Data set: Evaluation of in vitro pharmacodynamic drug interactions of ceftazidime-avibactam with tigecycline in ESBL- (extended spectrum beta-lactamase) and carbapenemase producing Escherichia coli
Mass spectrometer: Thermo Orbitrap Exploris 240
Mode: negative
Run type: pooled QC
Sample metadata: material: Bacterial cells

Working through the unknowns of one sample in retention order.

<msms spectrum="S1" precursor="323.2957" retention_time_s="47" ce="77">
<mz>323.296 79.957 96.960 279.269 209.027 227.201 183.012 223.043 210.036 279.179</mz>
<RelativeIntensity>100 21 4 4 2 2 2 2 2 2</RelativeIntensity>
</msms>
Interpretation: C21H39O2-; most likely C21H40O2 as [M-H]-. No structure assigned.

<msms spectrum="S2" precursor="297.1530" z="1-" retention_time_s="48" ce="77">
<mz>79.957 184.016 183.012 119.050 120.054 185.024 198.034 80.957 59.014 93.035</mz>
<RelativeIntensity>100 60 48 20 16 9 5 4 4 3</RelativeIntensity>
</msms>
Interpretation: Tentatively 4-decan-3-ylbenzenesulfonic acid, CCCCCCCC(CC)c1ccc(S(=O)(=O)O)cc1 or a related isomer (C16H26O3S, [M-H]-). Class: Benzene and substituted derivatives.
Candidates for C16H26O3S [M-H]-, with the chance of each: 25% 4-decan-3-ylbenzenesulfonic acid, CCCCCCCC(CC)c1ccc(S(=O)(=O)O)cc1; 13% 4-decan-5-ylbenzenesulfonic acid, CCCCCC(CCCC)c1ccc(S(=O)(=O)O)cc1; 10% C10-LAS, CCCCCCC(CCC)c1ccc(S(=O)(=O)O)cc1; 9% 4-decan-2-ylbenzenesulfonic acid, CCCCCCCCC(C)c1ccc(S(=O)(=O)O)cc1; 43% none of these
Assigned peaks: m/z 183.012 C8H7O3S- (C8H18 lost); m/z 119.050 C8H7O- (C8H18O2S lost)

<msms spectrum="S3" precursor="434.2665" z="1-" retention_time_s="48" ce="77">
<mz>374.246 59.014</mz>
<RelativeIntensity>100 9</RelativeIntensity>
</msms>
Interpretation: Best ion formula, uncertain: C23H36N3O5-.
Assigned peaks: m/z 374.246 C21H32N3O3- (C2H4O2 lost); m/z 59.014 C2H3O2-

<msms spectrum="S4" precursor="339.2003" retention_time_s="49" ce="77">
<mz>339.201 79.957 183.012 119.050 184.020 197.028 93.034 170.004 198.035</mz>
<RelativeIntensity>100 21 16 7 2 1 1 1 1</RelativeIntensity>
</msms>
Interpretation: Likely calcium adduct ion: CaC13H35N2O3S-.

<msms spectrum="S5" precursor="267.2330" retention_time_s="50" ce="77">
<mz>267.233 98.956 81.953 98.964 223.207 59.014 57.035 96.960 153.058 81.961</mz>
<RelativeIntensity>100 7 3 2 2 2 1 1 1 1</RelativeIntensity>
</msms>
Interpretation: The ion is C17H31O2-. Possibly formed in the source.

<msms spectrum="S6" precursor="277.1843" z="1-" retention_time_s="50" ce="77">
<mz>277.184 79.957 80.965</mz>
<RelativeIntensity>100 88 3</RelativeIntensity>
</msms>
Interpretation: C14H29O3S-; most likely C14H30O3S as [M-H]-. No structure assigned.
Candidates for C14H30O3S [M-H]-, with the chance of each: 14% tetradecane-1-sulfonic acid, CCCCCCCCCCCCCCS(=O)(=O)O; 86% none of these

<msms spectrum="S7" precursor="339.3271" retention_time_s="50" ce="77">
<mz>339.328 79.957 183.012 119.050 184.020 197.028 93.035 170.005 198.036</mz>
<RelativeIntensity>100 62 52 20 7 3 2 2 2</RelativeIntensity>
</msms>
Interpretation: Best ion formula, uncertain: C22H43O2-. The spectrum may be mixed.

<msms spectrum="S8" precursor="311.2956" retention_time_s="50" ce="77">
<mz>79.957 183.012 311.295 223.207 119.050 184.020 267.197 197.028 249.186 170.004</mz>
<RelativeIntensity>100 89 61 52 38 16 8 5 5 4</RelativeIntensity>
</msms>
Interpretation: Best ion formula, uncertain: C20H39O2-. The spectrum may be mixed.

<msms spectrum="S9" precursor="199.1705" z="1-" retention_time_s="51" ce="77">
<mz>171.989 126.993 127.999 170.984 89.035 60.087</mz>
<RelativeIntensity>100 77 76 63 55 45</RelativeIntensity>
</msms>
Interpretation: Best ion formula, uncertain: C12H23O2-. Much of the strong signal is not assigned to this ion.

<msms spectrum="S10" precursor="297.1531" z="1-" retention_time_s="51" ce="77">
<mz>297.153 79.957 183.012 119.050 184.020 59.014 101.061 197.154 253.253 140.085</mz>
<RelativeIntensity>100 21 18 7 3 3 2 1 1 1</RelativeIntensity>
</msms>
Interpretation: Tentatively 4-decan-3-ylbenzenesulfonic acid, CCCCCCCC(CC)c1ccc(S(=O)(=O)O)cc1 or a related isomer (C16H26O3S, [M-H]-). Class: Benzene and substituted derivatives.
Candidates for C16H26O3S [M-H]-, with the chance of each: 26% 4-decan-3-ylbenzenesulfonic acid, CCCCCCCC(CC)c1ccc(S(=O)(=O)O)cc1; 13% 4-decan-5-ylbenzenesulfonic acid, CCCCCC(CCCC)c1ccc(S(=O)(=O)O)cc1; 10% C10-LAS, CCCCCCC(CCC)c1ccc(S(=O)(=O)O)cc1; 9% 4-decan-2-ylbenzenesulfonic acid, CCCCCCCCC(C)c1ccc(S(=O)(=O)O)cc1; 42% none of these
Assigned peaks: m/z 297.153 C16H25O3S- precursor; m/z 197.154 C12H21O2- (C4H4OS lost); m/z 184.020 C8H8O3S-•; m/z 183.012 C8H7O3S- (C8H18 lost); m/z 119.050 C8H7O- (C8H18O2S lost); m/z 101.061 C5H9O2- (C11H16OS lost); m/z 59.014 C2H3O2-

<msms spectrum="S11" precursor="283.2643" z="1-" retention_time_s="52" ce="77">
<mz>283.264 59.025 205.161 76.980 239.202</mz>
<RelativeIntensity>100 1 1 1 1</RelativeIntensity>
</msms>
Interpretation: The ion is C18H35O2-. A better scan would help confirm this.

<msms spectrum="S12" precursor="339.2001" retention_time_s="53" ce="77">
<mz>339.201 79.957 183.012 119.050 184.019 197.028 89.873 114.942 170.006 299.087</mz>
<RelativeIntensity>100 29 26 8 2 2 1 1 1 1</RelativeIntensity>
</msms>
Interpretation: Likely calcium adduct ion: CaC13H35N2O3S-.

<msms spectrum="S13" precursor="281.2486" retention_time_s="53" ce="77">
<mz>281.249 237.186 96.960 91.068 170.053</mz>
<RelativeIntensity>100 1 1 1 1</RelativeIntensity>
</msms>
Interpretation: The ion is C18H33O2-. Possibly formed in the source.

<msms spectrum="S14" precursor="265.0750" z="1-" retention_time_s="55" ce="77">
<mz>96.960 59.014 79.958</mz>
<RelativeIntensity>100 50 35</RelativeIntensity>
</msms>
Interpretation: Best ion formula, uncertain: C10H17O6S-.
Assigned peaks: m/z 96.960 HO4S- (C10H16O2 lost); m/z 59.014 C2H3O2-

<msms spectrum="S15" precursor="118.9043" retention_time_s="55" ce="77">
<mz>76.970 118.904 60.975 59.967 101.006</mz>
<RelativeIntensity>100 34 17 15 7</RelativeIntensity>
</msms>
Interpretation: Reads as inorganic or metal-containing ion.

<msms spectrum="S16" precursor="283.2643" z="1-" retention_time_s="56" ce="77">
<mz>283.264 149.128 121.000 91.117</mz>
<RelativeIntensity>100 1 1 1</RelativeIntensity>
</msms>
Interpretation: The ion is C18H35O2-.

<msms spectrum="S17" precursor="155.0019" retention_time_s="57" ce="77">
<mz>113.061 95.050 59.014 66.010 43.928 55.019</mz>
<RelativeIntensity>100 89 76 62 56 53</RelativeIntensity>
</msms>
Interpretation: Best ion formula, uncertain: C3H7O5S-. A better scan would help confirm this. Much of the strong signal is not assigned to this ion.

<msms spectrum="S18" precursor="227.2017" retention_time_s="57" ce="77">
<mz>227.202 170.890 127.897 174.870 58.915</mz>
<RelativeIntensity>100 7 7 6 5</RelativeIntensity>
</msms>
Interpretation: The ion is C14H27O2-. Possibly formed in the source.

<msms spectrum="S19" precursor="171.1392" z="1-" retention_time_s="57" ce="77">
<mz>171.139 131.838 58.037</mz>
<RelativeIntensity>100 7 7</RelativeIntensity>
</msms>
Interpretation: The ion is C10H19O2-. A better scan would help confirm this.

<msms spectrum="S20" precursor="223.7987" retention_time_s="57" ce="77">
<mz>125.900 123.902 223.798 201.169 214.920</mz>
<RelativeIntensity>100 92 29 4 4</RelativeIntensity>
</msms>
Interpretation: Reads as inorganic or metal-containing ion.

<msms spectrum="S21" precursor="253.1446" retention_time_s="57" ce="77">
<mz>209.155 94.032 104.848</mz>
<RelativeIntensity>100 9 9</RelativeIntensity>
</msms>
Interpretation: C14H21O4-; most likely C14H22O4 as [M-H]-. No structure assigned. The spectrum may be mixed.
Candidates for C14H22O4 [M-H]-, with the chance of each: 34% C=C1C(=O)OC(CCCCCCCC)C1C(=O)O; 4% 4-methyl-2-octyl-5-oxo-2H-furan-3-carboxylic acid, CCCCCCCCC1OC(=O)C(C)=C1C(=O)O; 62% none of these
Assigned peaks: m/z 209.155 C13H21O2- (CO2 lost)

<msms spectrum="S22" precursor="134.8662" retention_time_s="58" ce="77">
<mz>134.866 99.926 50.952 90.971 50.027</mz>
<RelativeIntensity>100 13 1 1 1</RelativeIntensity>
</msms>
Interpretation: Reads as inorganic or metal-containing ion. The spectrum may be mixed.

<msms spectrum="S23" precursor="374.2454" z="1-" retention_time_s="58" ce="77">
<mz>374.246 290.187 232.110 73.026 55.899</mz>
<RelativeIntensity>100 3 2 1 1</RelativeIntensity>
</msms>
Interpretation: Best ion formula, uncertain: C21H32N3O3-. Class: Benzene and substituted derivatives. A better scan would help confirm this.
Candidates for C21H33N3O3 [M-H]-, with the chance of each: 34% CC(C)(C)C(=O)Nc1cc(NC(=O)C(C)(C)C)cc(NC(=O)C(C)(C)C)c1; 66% none of these
Assigned peaks: m/z 374.246 C21H32N3O3- precursor; m/z 290.187 C16H24N3O2- (C5H8O lost); m/z 232.110 C14H16O3-•

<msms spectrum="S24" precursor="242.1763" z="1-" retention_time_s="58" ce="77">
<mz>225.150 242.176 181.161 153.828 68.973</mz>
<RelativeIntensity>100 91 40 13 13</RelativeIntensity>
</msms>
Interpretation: Best ion formula, uncertain: C13H24NO3-.
Candidates for C13H25NO3 [M-H]-, with the chance of each: 10% Val-C8:0, CCCCCCCC(=O)NC(C(=O)O)C(C)C; 4% N-Undecanoylglycine, CCCCCCCCCCC(=O)NCC(=O)O; 4% 2-amino-8-oxotridecanoic acid, CCCCCC(=O)CCCCCC(N)C(=O)O; 82% none of these
Assigned peaks: m/z 242.176 C13H24NO3- precursor; m/z 225.150 C13H21O3- (NH3 lost); m/z 181.161 C12H21O- (CH3NO2 lost)

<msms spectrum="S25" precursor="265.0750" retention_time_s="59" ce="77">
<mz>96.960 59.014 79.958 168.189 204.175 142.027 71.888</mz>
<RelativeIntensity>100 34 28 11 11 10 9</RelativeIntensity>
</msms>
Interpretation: Best ion formula, uncertain: C10H17O6S-.
Assigned peaks: m/z 96.960 HO4S- (C10H16O2 lost); m/z 59.014 C2H3O2-

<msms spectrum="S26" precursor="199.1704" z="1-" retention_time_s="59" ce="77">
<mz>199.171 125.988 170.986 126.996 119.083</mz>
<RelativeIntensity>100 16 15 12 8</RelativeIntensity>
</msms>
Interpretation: The ion is C12H23O2-.

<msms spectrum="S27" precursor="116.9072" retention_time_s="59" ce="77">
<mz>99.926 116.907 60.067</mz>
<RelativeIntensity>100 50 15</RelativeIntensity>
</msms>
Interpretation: The ion is CCl3-. A better scan would help confirm this.

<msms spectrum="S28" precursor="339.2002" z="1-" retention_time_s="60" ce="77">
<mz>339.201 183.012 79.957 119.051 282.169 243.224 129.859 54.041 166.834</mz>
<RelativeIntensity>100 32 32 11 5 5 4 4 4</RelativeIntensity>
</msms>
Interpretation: Likely calcium adduct ion: CaC13H35N2O3S-. The spectrum may be mixed.

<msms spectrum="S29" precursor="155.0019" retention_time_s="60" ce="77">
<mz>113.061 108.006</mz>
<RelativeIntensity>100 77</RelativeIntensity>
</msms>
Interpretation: Best ion formula, uncertain: C3H7O5S-. A better scan would help confirm this.

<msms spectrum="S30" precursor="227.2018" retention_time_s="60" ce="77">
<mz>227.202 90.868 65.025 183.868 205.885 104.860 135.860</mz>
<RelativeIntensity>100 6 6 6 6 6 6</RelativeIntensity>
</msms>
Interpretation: Best ion formula, uncertain: C14H27O2-. Possibly formed in the source.
